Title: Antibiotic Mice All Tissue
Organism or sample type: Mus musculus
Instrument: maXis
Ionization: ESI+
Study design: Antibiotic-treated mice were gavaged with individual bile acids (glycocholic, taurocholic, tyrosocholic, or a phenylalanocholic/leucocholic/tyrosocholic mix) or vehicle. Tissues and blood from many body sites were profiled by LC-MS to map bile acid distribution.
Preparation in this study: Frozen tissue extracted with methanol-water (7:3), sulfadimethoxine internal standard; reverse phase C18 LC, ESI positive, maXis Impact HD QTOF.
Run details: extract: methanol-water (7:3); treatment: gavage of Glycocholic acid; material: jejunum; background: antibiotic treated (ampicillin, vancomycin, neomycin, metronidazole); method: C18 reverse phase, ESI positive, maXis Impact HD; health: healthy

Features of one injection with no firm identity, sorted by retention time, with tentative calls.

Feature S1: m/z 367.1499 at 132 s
146.059 (100, C9H8NO+), 188.068 (48), 144.079 (45, C10H10N+), 130.063 (41), 170.062 (24), 184.075 (21, C12H10NO+ (loss of C5H13NO6)), 120.082 (18, C8H10N+), 147.067 (16), 108.043 (13, C6H6NO+), 110.071 (12), 158.066 (12), 202.073 (11, C8H12NO5+ (loss of C9H11NO2)), 229.097 (11, C13H13N2O2+ (loss of C4H10O5)), 183.093 (11, C12H11N2+ (loss of C5H12O7)), 142.066 (11, C10H8N+), 145.053 (10), 118.064 (10, C8H8N+), 136.057 (10), 180.075 (10), 181.083 (10, C5H13N2O5+ (loss of C12H10O2)), 211.091 (10, C6H15N2O6+ (loss of C11H8O)), 132.080 (9, C9H10N+)
Interpretation: Likely 1-beta-D-Glucopyranosyl-L-tryptophan, NC(Cc1cn(C2OC(CO)C(O)C(O)C2O)c2ccccc12)C(=O)O or a close isomer (C17H22N2O7, [M+H]+).
Structure candidates for C17H22N2O7 [M+H]+, most likely first: 1-beta-D-Glucopyranosyl-L-tryptophan, NC(Cc1cn(C2OC(CO)C(O)C(O)C2O)c2ccccc12)C(=O)O (0.31); Tryptophan 2-C-mannoside, NC(Cc1c(C2OC(CO)C(O)C(O)C2O)[nH]c2ccccc12)C(=O)O (0.25); NC(Cc1c[nH]c2ccccc12)C(=O)OC1C(O)OC(CO)C(O)C1O (0.05); O=C(O)C(Cc1c[nH]c2ccccc12)NC1OC(CO)C(O)C(O)C1O (0.03); not listed (0.36)

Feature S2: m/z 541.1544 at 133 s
136.061 (100), 332.076 (14), 213.123 (12), 187.106 (7), 137.060 (7), 81.032 (6, C5H5O+), 233.087 (6), 182.124 (6), 110.069 (6, C5H8N3+), 226.082 (6), 246.149 (5), 129.096 (5), 88.043 (5), 215.138 (5), 408.186 (4), 86.099 (4), 141.101 (4), 97.027 (4), 169.133 (4), 259.097 (4), 216.091 (4), 183.079 (4)
Interpretation: Tentative composition C19H26N8O9P+.
Structure candidates for C19H25N8O9P [M+H]+, most likely first: dCpdA, N=c1ccn(C2CC(OP(=O)(O)OCC3OC(n4cnc5c(N)ncnc54)CC3O)C(CO)O2)c(O)n1 (0.40); dApdC, Nc1ccn(C2CC(O)C(COP(=O)(O)OC3CC(n4cnc5c(N)ncnc54)OC3CO)O2)c(=O)n1 (0.05); not listed (0.55)

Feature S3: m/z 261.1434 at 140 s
84.044 (100, C4H6NO+ (loss of C7H15NO4)), 142.049 (20, C6H8NO3+ (loss of C5H13NO2)), 86.096 (18, C5H12N+ (loss of C6H9NO5)), 85.050 (11), 130.053 (7), 198.114 (7, C10H16NO3+ (loss of CH5NO2)), 102.050 (7), 152.101 (5), 169.085 (5, C9H13O3+ (loss of C2H8N2O2)), 143.051 (5), 142.029 (5), 114.056 (4, C5H8NO2+ (loss of C6H13NO3)), 83.062 (4), 134.102 (4), 96.049 (3), 132.085 (3), 132.099 (3), 77.041 (3), 168.076 (3), 126.058 (3), 104.058 (3), 156.070 (3)
Interpretation: Likely gamma-Glutamylleucine, CC(C)CC(NC(=O)CCC(N)C(=O)O)C(=O)O or a close isomer (C11H20N2O5, [M+H]+). Class: Carboxylic acids and derivatives.
Structure candidates for C11H20N2O5 [M+H]+, most likely first: gamma-Glutamylleucine, CC(C)CC(NC(=O)CCC(N)C(=O)O)C(=O)O (0.45); gamma-Glu-Ile, CCC(C)C(NC(=O)CCC(N)C(=O)O)C(=O)O (0.05); CC(C)CC(NC(CCC(N)=O)C(=O)O)C(=O)O (0.04); Glu-Leu, CC(C)CC(NC(=O)C(N)CCC(=O)O)C(=O)O (0.03); not listed (0.43)

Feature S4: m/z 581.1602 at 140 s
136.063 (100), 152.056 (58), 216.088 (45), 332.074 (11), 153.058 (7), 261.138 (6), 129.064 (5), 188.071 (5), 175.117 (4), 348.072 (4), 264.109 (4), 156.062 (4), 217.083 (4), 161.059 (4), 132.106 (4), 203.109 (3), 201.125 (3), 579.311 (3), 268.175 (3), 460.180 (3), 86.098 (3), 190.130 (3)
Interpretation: [M+H]+ of C20H25N10O9P; a weak lead is Nc1nc2c(ncn2C2CC(O)C(COP(=O)(O)OCC3OC(n4cnc5c(N)ncnc54)CC3O)O2)c(=O)[nH]1 or something close to it. Class: Purine nucleotides.
Structure candidates for C20H25N10O9P [M+H]+, most likely first: Nc1nc2c(ncn2C2CC(O)C(COP(=O)(O)OC3CC(n4cnc5c(N)ncnc54)OC3CO)O2)c(=O)[nH]1 (0.25); Nc1nc2c(ncn2C2CC(O)C(COP(=O)(O)OCC3OC(n4cnc5c(N)ncnc54)CC3O)O2)c(=O)[nH]1 (0.20); Nc1nc2c(ncn2C2CC(OP(=O)(O)OCC3OC(n4cnc5c(N)ncnc54)CC3O)C(CO)O2)c(=O)[nH]1 (0.06); Nc1nc2c(ncn2C2OC(CO)CC2OP(=O)(O)OCC2OC(n3cnc4c(N)ncnc43)CC2O)c(=O)[nH]1 (0.04); not listed (0.45)

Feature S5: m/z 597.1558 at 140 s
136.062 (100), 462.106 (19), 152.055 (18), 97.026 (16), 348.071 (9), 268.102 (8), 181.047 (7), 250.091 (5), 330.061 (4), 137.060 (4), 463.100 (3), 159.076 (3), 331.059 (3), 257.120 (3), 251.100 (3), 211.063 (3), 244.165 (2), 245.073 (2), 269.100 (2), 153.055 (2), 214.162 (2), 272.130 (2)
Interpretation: [M+H]+ of C20H25N10O10P; a weak lead is Nc1ncnc2c1ncn2C1OC(COP(=O)(O)OC2C(CO)OC(n3cnc4c(N)ncnc43)C2O)C(O)C1O or something close to it.
Structure candidates for C20H25N10O10P [M+H]+, most likely first: Nc1ncnc2c1ncn2C1OC(COP(=O)(O)OC2C(CO)OC(n3cnc4c(N)ncnc43)C2O)C(O)C1O (0.32); Nc1ncnc2c1ncn2C1OC(COP(=O)(O)OC2C(O)C(CO)OC2n2cnc3c(N)ncnc32)C(O)C1O (0.10); Nc1ncnc2c1ncn2C1OC(COP(=O)(O)OCC2OC(n3cnc4c(N)ncnc43)C(O)C2O)C(O)C1O (0.04); COC1OC(n2cnc3c(N)ncnc32)C(O)C1OP(=O)(O)OCC1OC(n2cnc3c(N)ncnc32)C(O)C1O (0.04); not listed (0.50)

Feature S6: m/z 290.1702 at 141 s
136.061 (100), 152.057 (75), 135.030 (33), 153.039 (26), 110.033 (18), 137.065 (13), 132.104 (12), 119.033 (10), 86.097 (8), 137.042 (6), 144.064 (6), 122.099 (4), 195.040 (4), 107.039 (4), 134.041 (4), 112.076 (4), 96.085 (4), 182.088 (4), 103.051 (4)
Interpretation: Fragments with one fitting formula: 132.104 C6H14NO2+, 86.097 C5H12N+.

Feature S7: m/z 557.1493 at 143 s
112.049 (100), 152.057 (35), 161.056 (32), 188.073 (28, C11H10NO2+), 232.083 (15), 81.034 (15, C5H5O+), 136.063 (13), 153.062 (11), 162.063 (10), 283.139 (9), 200.139 (9), 187.067 (9), 197.085 (8), 155.112 (8), 187.098 (8), 245.116 (8), 353.179 (8), 227.067 (7), 340.190 (7), 359.160 (7), 203.099 (7), 326.126 (7)
Interpretation: Tentative composition C19H26N8O10P+.
Structure candidates for C19H25N8O10P [M+H]+, most likely first: N=c1ccn(C2CC(OP(=O)(O)OCC3OC(n4cnc5c(O)nc(=N)[nH]c54)CC3O)C(CO)O2)c(O)n1 (0.23); Nc1ccn(C2CC(O)C(COP(=O)(O)OC3CC(n4cnc5c(=O)[nH]c(N)nc54)OC3CO)O2)c(=O)n1 (0.11); not listed (0.66)

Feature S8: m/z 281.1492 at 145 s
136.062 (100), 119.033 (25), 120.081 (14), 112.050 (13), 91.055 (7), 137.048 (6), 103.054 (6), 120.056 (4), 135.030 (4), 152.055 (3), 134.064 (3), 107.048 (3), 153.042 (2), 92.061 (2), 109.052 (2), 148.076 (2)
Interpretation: Tentative formulas, best first: C14H21N2O4+ 0.87. The first would be C14H20N2O4 as [M+H]+. Assuming C14H21N2O4+: fragments: 136.062 C4H10NO4+, 120.081 C8H10N+, 119.033 C4H7O4+, 103.054 C8H7+, 91.055 C7H7+.

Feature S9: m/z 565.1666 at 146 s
136.061 (100), 332.075 (15), 216.082 (13), 137.061 (10, C8H9O2+), 201.122 (7), 217.084 (6), 312.153 (4), 202.082 (4), 200.138 (3), 197.124 (3), 120.075 (3), 230.071 (3), 274.097 (3), 242.064 (2), 333.073 (2), 249.121 (2), 214.076 (2), 234.090 (2), 198.121 (2)
Interpretation: Tentative composition C20H26N10O8P+. Class: Purine nucleotides.
Structure candidates for C20H25N10O8P [M+H]+, most likely first: dApdA, Nc1ncnc2c1ncn2C1CC(O)C(COP(=O)(O)OC2CC(n3cnc4c(N)ncnc43)OC2CO)O1 (0.23); Nc1ncnc2c1ncn2C1CC(O)C(COP(=O)(O)OCC2OC(n3cnc4c(N)ncnc43)CC2O)O1 (0.09); Nc1ncnc2c1ncn2C1CC(O)C(COP(=O)(O)OC2CC(CO)OC2n2cnc3c(N)ncnc32)O1 (0.08); Cc1cn(C2CC(N=[N+]=[N-])C(COP(=O)(O)OCC3CCC(n4cnc5c(N)ncnc54)O3)O2)c(=O)[nH]c1=O (0.07); not listed (0.53)

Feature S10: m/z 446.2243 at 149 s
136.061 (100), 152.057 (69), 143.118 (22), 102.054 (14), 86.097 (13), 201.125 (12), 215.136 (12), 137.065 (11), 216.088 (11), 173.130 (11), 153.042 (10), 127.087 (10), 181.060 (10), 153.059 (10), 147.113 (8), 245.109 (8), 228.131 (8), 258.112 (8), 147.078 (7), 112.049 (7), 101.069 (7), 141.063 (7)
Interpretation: Fragments with one fitting formula: 112.049 C4H6N3O+, 102.054 C4H8NO2+, 101.069 C4H9N2O+, 86.097 C5H12N+.

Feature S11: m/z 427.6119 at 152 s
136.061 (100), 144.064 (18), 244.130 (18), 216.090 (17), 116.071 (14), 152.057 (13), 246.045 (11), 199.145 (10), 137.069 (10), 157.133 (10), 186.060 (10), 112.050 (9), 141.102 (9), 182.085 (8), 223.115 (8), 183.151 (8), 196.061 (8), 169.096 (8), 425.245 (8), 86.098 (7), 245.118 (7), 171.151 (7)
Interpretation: Fragments with one fitting formula: 116.071 C5H10NO2+, 86.098 C5H12N+.

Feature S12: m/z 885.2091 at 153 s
136.061 (100), 152.056 (49), 332.075 (42), 112.051 (22), 556.168 (19), 216.089 (19), 412.100 (14), 137.065 (11), 204.087 (11), 161.057 (10), 333.076 (10), 313.140 (9), 232.085 (9), 189.120 (9), 82.040 (9), 521.248 (8), 492.066 (8), 284.160 (8), 173.129 (7, C8H17N2O2+), 431.185 (7), 205.065 (7), 401.181 (7)
Interpretation: Tentative composition C30H39N12O16P2+.
Structure candidates for C30H38N12O16P2 [M+H]+, most likely first: Cc1cn(C2CC(OP(=O)(O)OCC3OC(n4cnc5c(N)ncnc54)CC3OP(=O)(O)OCC3OC(n4cnc5c(=O)[nH]c(N)nc54)CC3O)C(CO)O2)c(=O)[nH]c1=O (0.23); Cc1cn(C2CC(OP(=O)(O)OCC3OC(n4cnc5c(=O)[nH]c(N)nc54)CC3OP(=O)(O)OCC3OC(n4cnc5c(N)ncnc54)CC3O)C(CO)O2)c(=O)[nH]c1=O (0.11); Cc1cn(C2CC(O)C(COP(=O)(O)OC3CC(n4cnc5c(=O)[nH]c(N)nc54)OC3COP(=O)(O)OC3CC(n4cnc5c(N)ncnc54)OC3CO)O2)c(=O)[nH]c1=O (0.11); Cc1cn(C2CC(O)C(COP(=O)(O)OC3CC(n4cnc5c(N)ncnc54)OC3COP(=O)(O)OC3CC(n4cnc5c(=O)[nH]c(N)nc54)OC3CO)O2)c(=O)[nH]c1=O (0.08); Cc1cn(C2CC(OP(=O)(O)OCC3OC(n4cnc5c(=O)[nH]c(N)nc54)CC3O)C(COP(=O)(O)OC3CC(n4cnc5c(N)ncnc54)OC3CO)O2)c(=O)[nH]c1=O (0.05); not listed (0.42)

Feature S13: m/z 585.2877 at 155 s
155.082 (100, C7H11N2O2+), 252.132 (67), 152.057 (67, C5H6N5O+), 246.043 (59), 127.086 (45, C6H11N2O+), 136.060 (41, C4H10NO4+), 216.088 (32), 323.202 (25), 112.046 (23), 235.092 (18), 187.105 (18), 351.200 (18), 341.183 (15), 241.074 (14), 431.218 (14), 200.034 (13, C11H6NO3+), 332.075 (13, C11H14N3O9+), 253.132 (13, C16H17N2O+), 137.064 (13), 197.133 (12, C15H17+), 156.080 (12, C11H10N+), 169.128 (12)
Interpretation: Tentative composition C25H41N6O10+. This scan alone may not settle the call.
Structure candidates for C25H40N6O10 [M+H]+, most likely first: CC(C)C(NC(=O)C1CCCN1C(=O)C1CCCN1C(=O)CN)C(=O)NC(CO)C(=O)NC(CCC(=O)O)C(=O)O (in silico) (0.12); not listed (0.88)

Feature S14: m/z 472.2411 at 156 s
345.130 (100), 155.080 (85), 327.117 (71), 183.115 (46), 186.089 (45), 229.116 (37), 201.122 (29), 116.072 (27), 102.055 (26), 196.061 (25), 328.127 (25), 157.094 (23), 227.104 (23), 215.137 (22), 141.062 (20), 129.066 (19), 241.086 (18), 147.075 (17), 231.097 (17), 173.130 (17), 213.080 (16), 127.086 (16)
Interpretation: Fragments with one fitting formula: 116.072 C5H10NO2+, 102.055 C4H8NO2+.

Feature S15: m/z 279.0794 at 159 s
120.081 (100, C8H10N+ (loss of C5H5NO3S)), 146.060 (53, C9H8NO+ (loss of C4H7NO2S)), 103.054 (36, C8H7+ (loss of C5H8N2O3S)), 148.076 (25, C9H10NO+ (loss of C4H5NO2S)), 91.055 (20, C7H7+ (loss of C6H8N2O3S)), 190.032 (19, C10H8NOS+ (loss of C3H7NO2)), 130.064 (15, C9H8N+ (loss of C4H7NO3S)), 132.013 (14), 172.076 (14, C11H10NO+ (loss of C2H5NO2S)), 175.087 (13, C10H11N2O+ (loss of C3H4O2S)), 174.079 (12), 173.029 (11), 86.006 (11, C3H4NS+ (loss of C10H11NO3)), 133.050 (11), 159.067 (10), 121.083 (9), 200.071 (9, C12H10NO2+ (loss of CH5NOS)), 189.022 (9), 131.052 (8, C6H11OS+ (loss of C7H4N2O2)), 104.057 (8), 191.033 (7), 182.059 (7, C12H8NO+ (loss of CH7NO2S))
Interpretation: Tentative composition C13H15N2O3S+.
Structure candidates for C13H14N2O3S [M+H]+, most likely first: O=C(O)C1CSC(Cc2c[nH]c3ccc(O)cc23)N1 (0.40); N#CCSCC(=O)NC(Cc1ccccc1)C(=O)O (0.06); not listed (0.54)

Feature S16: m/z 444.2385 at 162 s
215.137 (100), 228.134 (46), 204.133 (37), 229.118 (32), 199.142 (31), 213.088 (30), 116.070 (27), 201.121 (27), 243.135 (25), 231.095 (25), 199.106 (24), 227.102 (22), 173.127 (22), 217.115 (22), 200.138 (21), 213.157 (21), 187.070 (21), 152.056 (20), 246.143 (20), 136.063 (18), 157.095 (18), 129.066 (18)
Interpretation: Fragments with one fitting formula: 116.070 C5H10NO2+.

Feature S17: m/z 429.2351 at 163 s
215.137 (100, C10H19N2O3+), 185.092 (45, C8H13N2O3+), 169.097 (24, C8H13N2O2+), 187.109 (23, C8H15N2O3+), 201.118 (22), 215.099 (21, C4H15N4O6+), 216.146 (15), 116.069 (14), 187.155 (13, C8H19N4O+), 130.052 (12), 127.051 (11, C5H7N2O2+), 141.103 (10, C7H13N2O+), 295.128 (10), 170.055 (10, C6H8N3O3+), 197.129 (10, C10H17N2O2+), 102.058 (9), 169.132 (9, C9H17N2O+), 201.090 (9, C13H13O2+), 158.095 (9, C11H12N+), 225.087 (8, C10H13N2O4+), 143.121 (8), 243.118 (8, C7H19N2O7+ (loss of C12H14N2))
Interpretation: Tentative composition C19H33N4O7+. This scan alone may not settle the call.

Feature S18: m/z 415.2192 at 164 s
187.108 (100, C8H15N2O3+), 201.122 (69, C9H17N2O3+), 166.085 (30, C9H12NO2+), 130.051 (26, C5H8NO3+), 185.093 (21, C8H13N2O3+), 86.093 (18), 112.047 (15), 171.116 (15, C13H15+), 184.093 (15, C4H14N3O5+), 182.077 (14, C4H12N3O5+), 169.136 (14), 188.117 (13, C11H14N3+), 102.057 (13), 183.116 (11, C14H15+), 143.116 (11, C7H15N2O+), 217.119 (11, C9H17N2O4+ (loss of C9H14N2O3)), 287.112 (11, C13H19O7+ (loss of C5H12N4)), 116.069 (10), 115.053 (10, C9H7+), 173.117 (10, C9H17O3+), 209.092 (9, C10H13N2O3+), 151.047 (9)
Interpretation: Ion C18H31N4O7+, likely [M+H]+ of C18H30N4O7; structure open. This scan alone may not settle the call.
Structure candidates for C18H30N4O7 [M+H]+, most likely first: CCC(C)C(NC(=O)C(N)CC(=O)O)C(=O)N1CCCC1C(=O)NC(C)C(=O)O (in silico) (0.07); CC(C)CC(NC(=O)C(N)CC(=O)O)C(=O)N1CCCC1C(=O)NC(C)C(=O)O (in silico) (0.04); not listed (0.89)

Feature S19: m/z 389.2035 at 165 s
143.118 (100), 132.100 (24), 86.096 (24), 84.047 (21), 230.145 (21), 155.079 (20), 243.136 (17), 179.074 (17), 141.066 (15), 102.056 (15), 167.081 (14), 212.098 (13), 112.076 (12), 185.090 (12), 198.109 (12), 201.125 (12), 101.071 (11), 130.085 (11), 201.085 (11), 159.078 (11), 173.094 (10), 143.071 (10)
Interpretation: Fragments with one fitting formula: 102.056 C4H8NO2+, 101.071 C4H9N2O+, 86.096 C5H12N+. Often a marker: 86.096 (leucine or isoleucine immonium); isomers are possible.

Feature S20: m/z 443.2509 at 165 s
227.103 (100, C10H15N2O4+), 116.071 (71, C5H10NO2+), 171.151 (49, C9H19N2O+), 199.145 (27, C10H19N2O2+), 173.094 (22), 143.118 (19, C7H15N2O+), 201.123 (15, C9H17N2O3+), 169.137 (15), 196.058 (15), 148.059 (14), 213.081 (12, C4H13N4O6+), 181.094 (11, C4H13N4O4+), 209.090 (11), 300.186 (11), 185.092 (11, C8H13N2O3+), 229.119 (11, C10H17N2O4+), 200.107 (10, C13H14NO+), 213.123 (10, C10H17N2O3+), 171.109 (10), 201.094 (10), 228.102 (9, C14H14NO2+), 136.054 (9)
Interpretation: Ion C20H35N4O7+, likely [M+H]+ of C20H34N4O7; structure open. This scan alone may not settle the call.
Structure candidates for C20H34N4O7 [M+H]+, most likely first: CC(C)C(N)C(=O)NC(C(=O)NC(CCC(=O)O)C(=O)N1CCCC1C(=O)O)C(C)C (in silico) (0.12); CCC(C)C(NC(=O)C(C)(C)N)C(=O)NC(CCC(=O)O)C(=O)N1CCCC1C(=O)O (in silico) (0.03); not listed (0.85)

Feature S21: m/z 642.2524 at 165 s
253.129 (100), 156.076 (60, C6H10N3O2+), 235.119 (39), 110.072 (27, C5H8N3+), 185.089 (27), 642.249 (21, precursor), 166.085 (16), 254.129 (16, C15H16N3O+), 213.089 (16), 183.148 (14, C10H19N2O+), 213.125 (10), 242.150 (10, C11H20N3O3+), 248.162 (10), 247.109 (10, C13H15N2O3+), 231.103 (9), 201.133 (9), 136.071 (9, C3H10N3O3+), 166.060 (9, C7H8N3O2+), 86.099 (8), 211.150 (8), 130.085 (8), 207.115 (8)
Interpretation: Ion C29H36N7O10+, likely [M+H]+ of C29H35N7O10; structure open. This scan alone may not settle the call.
Structure candidates for C29H35N7O10 [M+H]+, most likely first: O=C(O)CC(NC(=O)C(Cc1ccc(O)cc1)NC(=O)C1CCC(=O)N1)C(=O)N1CCCC1C(=O)NC(Cc1cnc[nH]1)C(=O)O (in silico) (0.20); not listed (0.80)

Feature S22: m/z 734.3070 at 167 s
129.103 (100, C6H13N2O+), 734.311 (47, precursor), 244.128 (39), 213.087 (32), 362.140 (31), 226.116 (31), 355.157 (25), 373.165 (23), 245.132 (16), 201.125 (15), 441.197 (14), 187.105 (13), 102.053 (13), 227.106 (11), 490.239 (10), 300.128 (10), 260.159 (10), 510.209 (10), 188.068 (9), 326.175 (9), 185.089 (9), 204.085 (9)
Interpretation: Ion C29H48N7O13S+, likely [M+H]+ of C29H47N7O13S; structure open. This scan alone may not settle the call.
